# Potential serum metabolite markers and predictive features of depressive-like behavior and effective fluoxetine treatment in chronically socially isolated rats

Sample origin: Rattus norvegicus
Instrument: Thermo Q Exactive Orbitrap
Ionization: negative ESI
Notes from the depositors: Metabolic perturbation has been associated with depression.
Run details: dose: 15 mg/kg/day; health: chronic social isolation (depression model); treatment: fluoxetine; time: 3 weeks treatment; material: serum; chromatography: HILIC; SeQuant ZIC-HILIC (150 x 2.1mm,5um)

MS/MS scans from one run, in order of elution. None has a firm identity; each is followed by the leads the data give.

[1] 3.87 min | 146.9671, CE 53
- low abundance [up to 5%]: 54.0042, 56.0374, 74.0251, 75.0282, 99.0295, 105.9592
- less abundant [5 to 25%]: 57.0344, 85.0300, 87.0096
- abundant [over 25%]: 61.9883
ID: Formula: undetermined. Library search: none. The spectrum may be mixed.

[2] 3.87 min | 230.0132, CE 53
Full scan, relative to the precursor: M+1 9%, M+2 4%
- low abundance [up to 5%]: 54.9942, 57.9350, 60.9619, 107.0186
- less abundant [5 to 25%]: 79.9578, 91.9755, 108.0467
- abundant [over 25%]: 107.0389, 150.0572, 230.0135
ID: [M-H]- of C8H9NO5S, probably Paracetamol sulfate, CC(=O)Nc1ccc(OS(=O)(=O)O)cc1. This scan alone may not settle the call. (p = 0.87).
Structure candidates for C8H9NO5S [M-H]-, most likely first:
Paracetamol sulfate, CC(=O)Nc1ccc(OS(=O)(=O)O)cc1 (0.87)
something else (0.13)
Annotated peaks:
107.0389: C6H5NO-•
108.0467: C6H6NO-
150.0572: C8H8NO2- from *Oc1ccc(NC(C)=O)cc1
230.0135: precursor

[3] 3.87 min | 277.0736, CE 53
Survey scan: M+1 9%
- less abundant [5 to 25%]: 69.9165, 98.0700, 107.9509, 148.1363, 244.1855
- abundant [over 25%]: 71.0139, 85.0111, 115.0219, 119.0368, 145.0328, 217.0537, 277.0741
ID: Mass differences fit C2H4O2 to 217.0537, C5H8O4 to 145.0328, C6H10O5 to 115.0219. Formula: undetermined. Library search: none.

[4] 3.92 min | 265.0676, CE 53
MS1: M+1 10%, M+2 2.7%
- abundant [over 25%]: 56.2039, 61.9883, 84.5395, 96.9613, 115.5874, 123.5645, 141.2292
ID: Best ion formula, uncertain: C8H13N2O8-. This scan alone may not settle the call. Some main peaks are unassigned, so the spectrum may be mixed.

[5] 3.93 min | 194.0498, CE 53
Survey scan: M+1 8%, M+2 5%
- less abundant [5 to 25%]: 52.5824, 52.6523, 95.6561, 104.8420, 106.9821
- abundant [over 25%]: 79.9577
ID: Likely formula C6H13NO4S ([M-H]-, ion C6H12NO4S-). (p = 0.88).
Structure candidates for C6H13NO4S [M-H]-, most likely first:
MES, O=S(=O)(O)CCN1CCOCC1 (0.25)
something else (0.75)
Annotated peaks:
106.9821: C2H3O3S- loss of C4H9NO

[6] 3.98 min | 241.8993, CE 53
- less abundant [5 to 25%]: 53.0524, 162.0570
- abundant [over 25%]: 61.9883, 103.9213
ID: Reads as inorganic or metal-containing ion. This scan alone may not settle the call. (p = 0.78)

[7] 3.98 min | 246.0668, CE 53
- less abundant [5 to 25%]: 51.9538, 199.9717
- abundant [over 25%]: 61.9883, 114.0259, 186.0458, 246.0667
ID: Mass differences fit C2H4O2 to 186.0458, C5H8O4 to 114.0259. Formula: undetermined. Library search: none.

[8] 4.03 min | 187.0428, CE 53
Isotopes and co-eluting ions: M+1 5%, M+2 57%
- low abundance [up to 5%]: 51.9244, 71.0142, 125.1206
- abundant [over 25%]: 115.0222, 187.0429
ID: Likely formula C8H12O3S ([M-H]-, ion C8H11O3S-). This scan alone may not settle the call. (p = 0.75).
Annotated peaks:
71.0142: C3H3O2-
115.0222: C5H7OS- loss of C3H4O2
187.0429: precursor

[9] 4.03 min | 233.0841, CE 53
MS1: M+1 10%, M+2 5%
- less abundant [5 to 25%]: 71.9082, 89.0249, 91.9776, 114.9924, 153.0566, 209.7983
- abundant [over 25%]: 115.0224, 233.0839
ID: Ranked ion formulas (unconfirmed): C10H17O4S- (53% of fragment height). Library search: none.

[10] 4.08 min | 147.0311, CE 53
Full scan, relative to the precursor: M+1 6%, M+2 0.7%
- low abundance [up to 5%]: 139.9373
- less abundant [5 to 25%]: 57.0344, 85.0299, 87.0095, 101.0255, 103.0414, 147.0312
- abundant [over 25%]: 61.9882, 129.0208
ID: The ion is C5H7O5-. (p = 0.92).
Annotated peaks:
57.0344: C3H5O- loss of C2H2O4
85.0299: C4H5O2- loss of CH2O3
87.0095: C3H3O3- loss of C2H4O2
101.0255: C4H5O3- loss of CH2O2
103.0414: C4H7O3- loss of CO2
129.0208: C5H5O4- loss of H2O
147.0312: precursor

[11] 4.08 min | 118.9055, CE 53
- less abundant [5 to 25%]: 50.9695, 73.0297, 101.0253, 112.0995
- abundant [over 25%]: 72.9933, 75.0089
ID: Formula: undetermined. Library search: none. The spectrum may be mixed.

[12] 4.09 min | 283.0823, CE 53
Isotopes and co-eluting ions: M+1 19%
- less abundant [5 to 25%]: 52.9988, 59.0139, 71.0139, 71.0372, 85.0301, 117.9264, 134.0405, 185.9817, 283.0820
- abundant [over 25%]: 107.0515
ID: Likely formula C13H16O7 ([M-H]-, ion C13H15O7-). (p = 0.90).
Annotated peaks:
59.0139: C2H3O2-
71.0139: C3H3O2-
85.0301: C4H5O2-
107.0515: C7H7O-
283.0820: precursor

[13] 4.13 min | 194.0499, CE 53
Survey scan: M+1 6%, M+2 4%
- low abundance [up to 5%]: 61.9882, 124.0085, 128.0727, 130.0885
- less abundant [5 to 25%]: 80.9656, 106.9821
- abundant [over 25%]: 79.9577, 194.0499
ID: Reads as inorganic or metal-containing ion. (p = 0.80)

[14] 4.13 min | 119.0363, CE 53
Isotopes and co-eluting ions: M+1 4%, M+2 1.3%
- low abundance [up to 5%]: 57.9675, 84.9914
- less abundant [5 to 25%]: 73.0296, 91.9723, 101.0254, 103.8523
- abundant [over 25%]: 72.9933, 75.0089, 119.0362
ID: Mass differences fit H2O to 101.0254. Formula: undetermined. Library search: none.

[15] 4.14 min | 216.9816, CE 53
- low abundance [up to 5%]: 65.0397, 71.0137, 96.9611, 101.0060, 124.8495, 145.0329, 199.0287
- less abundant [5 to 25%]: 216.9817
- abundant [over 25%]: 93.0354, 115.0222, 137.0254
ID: Best ion formula, uncertain: C7H5O6S-. Likely class: Organic sulfuric acids and derivatives. (p = 0.82) The spectrum may be mixed.
Annotated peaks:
93.0354: C6H5O-
137.0254: C7H5O3- loss of SO3
216.9817: precursor

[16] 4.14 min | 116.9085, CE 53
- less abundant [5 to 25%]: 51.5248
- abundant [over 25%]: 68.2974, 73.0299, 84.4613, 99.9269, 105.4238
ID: Reads as inorganic or metal-containing ion. This scan alone may not settle the call. (p = 0.78) The spectrum may be mixed.

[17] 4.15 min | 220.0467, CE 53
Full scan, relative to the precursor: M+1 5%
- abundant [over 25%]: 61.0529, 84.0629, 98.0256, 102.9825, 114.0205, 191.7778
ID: Best ion formula, uncertain: C7H10NO7-. This scan alone may not settle the call. Some main peaks are unassigned, so the spectrum may be mixed.

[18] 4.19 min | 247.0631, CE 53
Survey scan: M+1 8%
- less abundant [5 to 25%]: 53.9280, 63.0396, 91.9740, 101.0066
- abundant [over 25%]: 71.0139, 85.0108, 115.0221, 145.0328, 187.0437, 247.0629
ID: Mass differences fit C2H4O2 to 187.0437, C5H8O4 to 115.0221, C6H10O4 to 101.0066, C6H10O5 to 85.0108. Formula: undetermined. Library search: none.

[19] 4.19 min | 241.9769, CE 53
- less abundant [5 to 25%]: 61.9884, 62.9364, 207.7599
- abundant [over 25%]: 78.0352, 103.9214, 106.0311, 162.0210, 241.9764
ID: Best ion formula, uncertain: C8H4NO6S-. (p = 0.69) The spectrum may be mixed.
Annotated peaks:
78.0352: C5H4N-
106.0311: C6H4NO-
241.9764: precursor

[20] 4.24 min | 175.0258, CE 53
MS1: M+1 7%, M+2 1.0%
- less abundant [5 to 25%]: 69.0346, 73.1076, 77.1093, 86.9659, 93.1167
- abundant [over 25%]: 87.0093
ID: The ion at 87.0093 would be the monomer if this is a proton-bound dimer. Formula: undetermined. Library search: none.

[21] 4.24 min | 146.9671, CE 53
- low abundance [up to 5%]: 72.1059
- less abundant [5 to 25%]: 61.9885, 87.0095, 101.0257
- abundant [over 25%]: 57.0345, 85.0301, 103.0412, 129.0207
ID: Formula: undetermined. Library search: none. The spectrum may be mixed.

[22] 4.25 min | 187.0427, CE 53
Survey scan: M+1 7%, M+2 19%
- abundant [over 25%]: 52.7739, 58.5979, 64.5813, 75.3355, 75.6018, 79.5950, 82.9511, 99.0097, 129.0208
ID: Best ion formula, uncertain: C8H11O3S-. This scan alone may not settle the call. Some main peaks are unassigned, so the spectrum may be mixed.

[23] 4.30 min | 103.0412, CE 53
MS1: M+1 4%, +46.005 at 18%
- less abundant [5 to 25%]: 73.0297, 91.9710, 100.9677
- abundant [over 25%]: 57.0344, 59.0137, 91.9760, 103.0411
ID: Formula: undetermined. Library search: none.

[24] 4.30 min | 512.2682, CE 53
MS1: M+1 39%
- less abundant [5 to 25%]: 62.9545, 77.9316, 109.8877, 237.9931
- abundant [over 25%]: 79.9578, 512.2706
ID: Best ion formula, uncertain: C26H42NO7S-. (p = 0.59)

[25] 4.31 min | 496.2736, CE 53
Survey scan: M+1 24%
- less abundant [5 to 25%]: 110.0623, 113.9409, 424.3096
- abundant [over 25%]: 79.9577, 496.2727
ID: Best ion formula, uncertain: C26H42NO6S-. This scan alone may not settle the call. (p = 0.74).
Annotated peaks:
110.0623: C6H8NO-
424.3096: C24H42NO5- loss of C2OS
496.2727: precursor

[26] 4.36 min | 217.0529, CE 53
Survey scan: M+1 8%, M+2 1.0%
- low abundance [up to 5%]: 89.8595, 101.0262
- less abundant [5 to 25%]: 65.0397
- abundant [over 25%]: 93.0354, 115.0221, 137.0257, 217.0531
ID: Formula: undetermined. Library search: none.

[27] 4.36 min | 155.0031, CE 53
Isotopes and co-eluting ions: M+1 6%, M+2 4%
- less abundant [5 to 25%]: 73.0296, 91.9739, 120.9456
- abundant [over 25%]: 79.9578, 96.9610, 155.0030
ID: Reads as inorganic or metal-containing ion. (p = 0.80)

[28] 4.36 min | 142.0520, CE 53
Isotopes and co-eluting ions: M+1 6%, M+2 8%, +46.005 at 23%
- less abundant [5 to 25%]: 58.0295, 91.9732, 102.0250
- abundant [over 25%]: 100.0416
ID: Best ion formula, uncertain: C6H8NO3-. (p = 0.54).
Annotated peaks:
58.0295: C2H4NO- loss of C4H4O2
100.0416: C4H6NO2- loss of C2H2O

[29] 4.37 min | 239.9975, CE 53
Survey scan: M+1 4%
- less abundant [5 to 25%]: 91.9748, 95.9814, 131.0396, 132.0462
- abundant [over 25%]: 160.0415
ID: Best ion formula, uncertain: C9H6NO5S-. (p = 0.74).
Annotated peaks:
132.0462: C8H6NO-
160.0415: C9H6NO2- loss of SO3
